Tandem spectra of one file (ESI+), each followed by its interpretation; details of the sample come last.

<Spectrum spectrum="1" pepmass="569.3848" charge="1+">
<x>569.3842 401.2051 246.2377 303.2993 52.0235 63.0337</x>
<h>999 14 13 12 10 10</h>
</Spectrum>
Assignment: Best ion formula, uncertain: C30H58NaO6S+. Another ion of the same compound would help confirm this. Observed at 17.7 min. CE 32.

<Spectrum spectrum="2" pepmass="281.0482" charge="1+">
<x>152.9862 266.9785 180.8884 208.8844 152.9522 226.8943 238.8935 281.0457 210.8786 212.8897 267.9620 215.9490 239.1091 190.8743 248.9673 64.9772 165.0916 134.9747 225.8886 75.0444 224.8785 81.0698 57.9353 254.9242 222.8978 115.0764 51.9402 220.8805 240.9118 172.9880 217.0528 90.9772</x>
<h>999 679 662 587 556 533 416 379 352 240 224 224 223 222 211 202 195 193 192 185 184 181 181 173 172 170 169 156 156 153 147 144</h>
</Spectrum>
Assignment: Reads as inorganic or metal-containing ion. Observed at 17.7 min. CE 32.

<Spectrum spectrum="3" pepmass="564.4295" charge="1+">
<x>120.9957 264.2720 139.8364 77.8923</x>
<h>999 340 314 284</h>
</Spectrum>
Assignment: C30H62NO6S+; most likely C30H58O6S as [M+NH4]+. No structure assigned. A better scan would help confirm this. Observed at 17.7 min. CE 32.
Structure candidates for C30H58O6S [M+NH4]+, most likely first: Propanoic acid, 3,3'-sulfonylbis-, didodecyl ester, CCCCCCCCCCCCOC(=O)CCS(=O)(=O)CCC(=O)OCCCCCCCCCCCC: 0.37 | none of these: 0.63
Peak formulas, by exact mass: 120.9957: C3H5O3S+

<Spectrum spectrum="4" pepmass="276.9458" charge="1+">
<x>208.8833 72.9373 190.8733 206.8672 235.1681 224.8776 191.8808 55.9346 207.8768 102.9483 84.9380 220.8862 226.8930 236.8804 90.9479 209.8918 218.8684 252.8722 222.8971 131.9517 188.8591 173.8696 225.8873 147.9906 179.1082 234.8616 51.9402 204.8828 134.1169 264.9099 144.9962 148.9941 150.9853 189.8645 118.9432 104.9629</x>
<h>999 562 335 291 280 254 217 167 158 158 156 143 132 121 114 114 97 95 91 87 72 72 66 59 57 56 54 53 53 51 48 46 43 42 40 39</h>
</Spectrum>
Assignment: Reads as inorganic or metal-containing ion. Observed at 17.7 min. CE 32.

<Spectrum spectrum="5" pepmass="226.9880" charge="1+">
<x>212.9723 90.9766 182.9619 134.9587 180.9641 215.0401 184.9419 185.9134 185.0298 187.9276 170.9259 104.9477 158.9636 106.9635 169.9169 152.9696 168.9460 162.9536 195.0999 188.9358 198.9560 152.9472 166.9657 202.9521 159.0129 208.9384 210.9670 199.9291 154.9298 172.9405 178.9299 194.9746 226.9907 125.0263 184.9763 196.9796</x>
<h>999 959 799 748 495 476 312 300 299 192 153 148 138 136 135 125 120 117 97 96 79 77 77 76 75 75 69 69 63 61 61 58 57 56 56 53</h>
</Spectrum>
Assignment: Reads as inorganic or metal-containing ion. The spectrum may be mixed. Observed at 17.7 min. CE 32.

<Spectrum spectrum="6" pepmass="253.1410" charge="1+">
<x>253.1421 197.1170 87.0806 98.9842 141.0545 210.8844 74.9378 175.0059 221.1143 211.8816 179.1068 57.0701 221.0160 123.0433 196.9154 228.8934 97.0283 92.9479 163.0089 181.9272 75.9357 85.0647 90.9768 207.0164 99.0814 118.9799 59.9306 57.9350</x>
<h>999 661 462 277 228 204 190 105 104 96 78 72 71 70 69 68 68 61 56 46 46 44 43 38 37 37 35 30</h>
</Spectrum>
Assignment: Best ion formula, uncertain: C12H22NaO4+. This spectrum alone may not be enough to confirm it. The spectrum may be mixed. Observed at 17.7 min. CE 32.
Peak formulas, by exact mass: 57.0701: C4H9+ | 85.0647: C5H9O+ | 87.0806: C5H11O+ | 97.0283: C5H5O2+ | 99.0814: C6H11O+ | 123.0433: C7H7O2+ | 141.0545: C7H9O3+ | 179.1068: C11H15O2+ (loss of CH7NaO2) | 197.1170: C11H17O3+ (loss of CH5NaO) | 221.1143: C11H18NaO3+ (loss of CH4O) | 253.1421: C12H22NaO4+ (precursor)

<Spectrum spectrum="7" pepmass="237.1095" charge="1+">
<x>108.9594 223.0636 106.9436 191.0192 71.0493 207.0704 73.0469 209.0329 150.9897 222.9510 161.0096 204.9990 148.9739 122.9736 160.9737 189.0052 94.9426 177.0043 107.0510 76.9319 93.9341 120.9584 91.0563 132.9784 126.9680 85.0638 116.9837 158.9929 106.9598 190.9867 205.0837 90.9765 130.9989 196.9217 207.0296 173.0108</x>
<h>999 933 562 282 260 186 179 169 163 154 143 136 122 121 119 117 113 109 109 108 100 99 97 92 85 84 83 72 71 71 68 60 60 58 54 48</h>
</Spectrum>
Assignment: Reads as siloxane background ion. A better scan would help confirm this. The spectrum may be mixed. Observed at 17.7 min. CE 32.

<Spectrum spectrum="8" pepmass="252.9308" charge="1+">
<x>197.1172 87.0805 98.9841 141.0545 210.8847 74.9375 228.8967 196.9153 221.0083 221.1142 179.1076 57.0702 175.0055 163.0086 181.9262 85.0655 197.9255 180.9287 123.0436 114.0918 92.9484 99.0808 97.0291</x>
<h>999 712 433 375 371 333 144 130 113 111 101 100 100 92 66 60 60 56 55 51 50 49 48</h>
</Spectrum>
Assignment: Losses from the precursor: C3H6 to 210.8847. The spectrum may be mixed. Observed at 17.7 min. CE 32.

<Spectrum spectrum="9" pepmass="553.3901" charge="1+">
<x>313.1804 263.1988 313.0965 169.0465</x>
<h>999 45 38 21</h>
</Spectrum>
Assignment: Best ion formula, uncertain: C30H58NaO5S+. A better scan would help confirm this. Observed at 17.8 min. CE 32.
Structure candidates for C30H58O5S [M+Na]+, most likely first: Didodecyl 3,3'-sulphinylbispropionate, CCCCCCCCCCCCOC(=O)CC[S+]([O-])CCC(=O)OCCCCCCCCCCCC: 0.24 | none of these: 0.76
Peak formulas, by exact mass: 263.1988: C15H28NaO2+ | 313.1804: C15H30NaO3S+

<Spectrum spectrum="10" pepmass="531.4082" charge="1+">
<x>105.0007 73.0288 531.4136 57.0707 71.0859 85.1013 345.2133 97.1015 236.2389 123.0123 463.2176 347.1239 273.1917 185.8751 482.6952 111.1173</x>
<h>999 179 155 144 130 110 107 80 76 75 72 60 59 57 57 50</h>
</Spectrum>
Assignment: Likely CCCCCCCCCCCCOC(=O)CCSCCC(=O)OCCCCCCC(O)CCCCC or a close isomer (C30H58O5S, [M+H]+). Class: Carboxylic acids and derivatives. Observed at 17.8 min. CE 32.
Structure candidates for C30H58O5S [M+H]+, most likely first: Didodecyl 3,3'-sulphinylbispropionate, CCCCCCCCCCCCOC(=O)CC[S+]([O-])CCC(=O)OCCCCCCCCCCCC: 0.30 | CCCCCCCCCCCCOC(=O)CCSCCC(=O)OCCCCCCC(O)CCCCC: 0.05 | CCCCCCCCCCCCOC(=O)CCSCC(O)C(=O)OCCCCCCCCCCCC: 0.04 | CC(C)CCCCCCCCCOC(=O)CC[S+]([O-])CCC(=O)OCCCCCCCCCC(C)C (in silico): 0.03 | CCCCCCCCCCCCOC(=O)CCSCCC(=O)OCCCCCCCCCCCCO (in silico): 0.03 | none of these: 0.55
Peak formulas, by exact mass: 57.0707: C4H9+ | 71.0859: C5H11+ | 73.0288: C3H5O2+ | 85.1013: C6H13+ | 97.1015: C7H13+ | 105.0007: C3H5O2S+ | 111.1173: C8H15+ | 531.4136: C30H59O5S+ (precursor)

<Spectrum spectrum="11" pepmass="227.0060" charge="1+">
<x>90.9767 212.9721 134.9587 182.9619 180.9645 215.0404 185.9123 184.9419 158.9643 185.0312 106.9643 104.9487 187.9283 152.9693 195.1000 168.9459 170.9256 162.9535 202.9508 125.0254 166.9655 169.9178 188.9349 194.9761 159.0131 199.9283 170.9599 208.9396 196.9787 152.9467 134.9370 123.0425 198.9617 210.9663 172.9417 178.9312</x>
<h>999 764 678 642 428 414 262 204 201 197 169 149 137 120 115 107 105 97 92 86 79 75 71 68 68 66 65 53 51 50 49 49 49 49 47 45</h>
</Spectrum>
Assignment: Reads as inorganic or metal-containing ion. The spectrum may be mixed. Observed at 17.8 min. CE 32.

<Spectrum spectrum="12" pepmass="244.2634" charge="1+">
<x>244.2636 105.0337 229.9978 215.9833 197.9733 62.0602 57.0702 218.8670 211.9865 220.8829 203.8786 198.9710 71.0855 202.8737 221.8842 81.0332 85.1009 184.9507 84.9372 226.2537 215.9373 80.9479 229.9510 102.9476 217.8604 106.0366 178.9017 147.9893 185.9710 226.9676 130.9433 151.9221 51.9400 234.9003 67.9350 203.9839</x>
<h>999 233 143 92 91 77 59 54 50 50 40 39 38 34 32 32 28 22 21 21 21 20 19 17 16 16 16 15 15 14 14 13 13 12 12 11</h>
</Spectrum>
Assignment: C15H34NO+; most likely C15H33NO as [M+H]+. No structure assigned. The spectrum may be mixed. Observed at 17.8 min. CE 32.

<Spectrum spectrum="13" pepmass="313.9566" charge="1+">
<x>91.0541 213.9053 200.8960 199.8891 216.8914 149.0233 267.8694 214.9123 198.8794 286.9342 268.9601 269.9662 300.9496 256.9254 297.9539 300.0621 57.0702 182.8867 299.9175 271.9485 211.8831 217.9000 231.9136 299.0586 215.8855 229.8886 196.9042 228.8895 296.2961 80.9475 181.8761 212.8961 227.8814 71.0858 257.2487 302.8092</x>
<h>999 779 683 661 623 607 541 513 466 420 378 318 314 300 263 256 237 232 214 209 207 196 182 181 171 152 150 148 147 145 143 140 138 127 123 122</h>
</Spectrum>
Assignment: Reads as inorganic or metal-containing ion. Observed at 17.8 min. CE 32.

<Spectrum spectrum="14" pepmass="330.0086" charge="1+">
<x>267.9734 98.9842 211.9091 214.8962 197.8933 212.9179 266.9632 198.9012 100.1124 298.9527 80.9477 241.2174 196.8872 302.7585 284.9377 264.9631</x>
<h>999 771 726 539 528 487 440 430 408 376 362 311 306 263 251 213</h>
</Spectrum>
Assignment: Reads as inorganic or metal-containing ion. Observed at 17.8 min. CE 32.

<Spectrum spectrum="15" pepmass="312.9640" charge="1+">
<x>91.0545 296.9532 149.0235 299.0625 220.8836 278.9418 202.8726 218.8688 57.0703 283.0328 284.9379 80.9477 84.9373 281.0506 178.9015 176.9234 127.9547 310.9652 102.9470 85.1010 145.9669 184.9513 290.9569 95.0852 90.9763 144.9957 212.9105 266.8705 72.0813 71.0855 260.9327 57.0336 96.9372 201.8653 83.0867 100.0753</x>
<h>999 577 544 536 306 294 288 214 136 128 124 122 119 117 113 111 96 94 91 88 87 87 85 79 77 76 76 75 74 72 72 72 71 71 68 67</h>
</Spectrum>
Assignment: By mass alone: 95.0852 C7H11+, 91.0545 C7H7+, 85.1010 C6H13+, 72.0813 C4H10N+, 71.0855 C5H11+, 57.0703 C4H9+, 57.0336 C3H5O+. Often a marker: 91.0545 (benzyl or tropylium); isomers are possible. The spectrum may be mixed. Observed at 17.8 min. CE 32.

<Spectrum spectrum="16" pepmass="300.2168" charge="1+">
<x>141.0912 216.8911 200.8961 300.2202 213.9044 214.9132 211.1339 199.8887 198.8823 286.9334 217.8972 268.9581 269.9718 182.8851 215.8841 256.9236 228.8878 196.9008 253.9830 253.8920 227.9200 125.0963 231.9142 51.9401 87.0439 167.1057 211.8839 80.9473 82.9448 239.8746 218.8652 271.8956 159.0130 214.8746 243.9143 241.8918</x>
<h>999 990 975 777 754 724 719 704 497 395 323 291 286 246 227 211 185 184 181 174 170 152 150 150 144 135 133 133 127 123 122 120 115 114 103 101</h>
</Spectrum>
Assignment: By mass alone: 141.0912 C8H13O2+, 125.0963 C8H13O+, 87.0439 C4H7O2+. The spectrum may be mixed. Observed at 17.8 min. CE 32.

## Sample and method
MS platform: Thermo Q Exactive HF-X Orbitrap
Run type: pooled QC
This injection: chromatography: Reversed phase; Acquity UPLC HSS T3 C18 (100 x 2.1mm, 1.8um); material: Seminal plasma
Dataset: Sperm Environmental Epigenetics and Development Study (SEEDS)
